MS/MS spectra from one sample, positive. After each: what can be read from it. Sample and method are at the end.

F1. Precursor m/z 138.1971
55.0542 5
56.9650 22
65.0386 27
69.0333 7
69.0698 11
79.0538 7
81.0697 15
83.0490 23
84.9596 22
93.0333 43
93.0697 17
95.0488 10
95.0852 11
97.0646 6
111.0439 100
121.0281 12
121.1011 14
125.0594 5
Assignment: No confident match or formula. Eluted at 5.4 min.

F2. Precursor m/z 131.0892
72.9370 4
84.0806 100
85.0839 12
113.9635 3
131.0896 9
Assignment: Ion C6H12NO2+, likely [M+H]+ of C6H11NO2; structure open. The selected precursor is its M+1 isotope peak. Eluted at 5.4 min.

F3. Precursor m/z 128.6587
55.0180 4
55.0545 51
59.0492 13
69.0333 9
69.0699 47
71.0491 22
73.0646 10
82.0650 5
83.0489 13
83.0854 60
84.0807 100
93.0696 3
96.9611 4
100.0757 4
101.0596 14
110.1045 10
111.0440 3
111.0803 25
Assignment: No annotation. Eluted at 5.5 min.

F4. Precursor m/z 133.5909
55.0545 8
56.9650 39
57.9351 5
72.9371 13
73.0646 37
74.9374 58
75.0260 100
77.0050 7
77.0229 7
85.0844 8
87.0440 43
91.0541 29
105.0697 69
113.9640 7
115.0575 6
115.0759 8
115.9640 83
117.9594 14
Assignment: No confident match or formula. Eluted at 5.5 min.

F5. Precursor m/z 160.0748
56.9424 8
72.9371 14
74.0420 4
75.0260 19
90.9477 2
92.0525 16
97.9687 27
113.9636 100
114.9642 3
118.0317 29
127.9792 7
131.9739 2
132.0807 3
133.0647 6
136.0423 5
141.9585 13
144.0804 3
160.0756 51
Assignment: Tentative composition C10H10NO+. Another ion of the same compound would help confirm this. Much of the strong signal is not assigned to this ion. Eluted at 5.5 min.

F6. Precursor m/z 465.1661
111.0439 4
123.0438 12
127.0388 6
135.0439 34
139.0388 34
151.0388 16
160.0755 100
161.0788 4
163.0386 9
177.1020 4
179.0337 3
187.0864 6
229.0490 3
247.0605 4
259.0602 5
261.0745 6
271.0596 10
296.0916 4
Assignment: Tentative composition C25H25N2O7+. Eluted at 5.5 min.
Fragment ions: m/z 123.0438 C7H7O2+; m/z 127.0388 C6H7O3+; m/z 135.0439 C8H7O2+; m/z 139.0388 C7H7O3+; m/z 151.0388 C8H7O3+; m/z 160.0755 C10H10NO+; m/z 163.0386 C9H7O3+; m/z 187.0864 C11H11N2O+; m/z 247.0605 C13H11O5+; m/z 259.0602 C14H11O5+; m/z 261.0745 C14H13O5+; m/z 271.0596 C15H11O5+

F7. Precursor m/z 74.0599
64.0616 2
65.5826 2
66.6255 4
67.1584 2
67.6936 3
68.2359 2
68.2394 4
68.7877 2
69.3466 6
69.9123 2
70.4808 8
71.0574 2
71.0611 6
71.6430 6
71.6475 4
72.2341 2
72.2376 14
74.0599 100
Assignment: Tentative composition C3H8NO+. Eluted at 5.5 min.

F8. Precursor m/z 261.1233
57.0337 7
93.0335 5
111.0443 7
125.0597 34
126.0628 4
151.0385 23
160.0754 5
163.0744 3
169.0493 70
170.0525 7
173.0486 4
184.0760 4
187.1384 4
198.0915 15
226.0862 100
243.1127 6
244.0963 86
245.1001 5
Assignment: Mass differences fit NH3 to 244.0963, H2O + NH3 to 226.0862. Fragments with one fitting formula: 125.0597 C7H9O2+, 111.0443 C6H7O2+, 57.0337 C3H5O+. Eluted at 5.6 min.

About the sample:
Organisms in the study include: Aspergillaceae sp., Meruliaceae sp.
Mass spectrometer: Q Exactive Plus
Study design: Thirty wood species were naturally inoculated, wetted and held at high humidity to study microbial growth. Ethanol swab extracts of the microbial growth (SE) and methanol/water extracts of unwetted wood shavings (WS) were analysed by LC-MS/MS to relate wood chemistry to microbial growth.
Material: unwetted wood shavings
Extract: 50/50 methanol/water
Title: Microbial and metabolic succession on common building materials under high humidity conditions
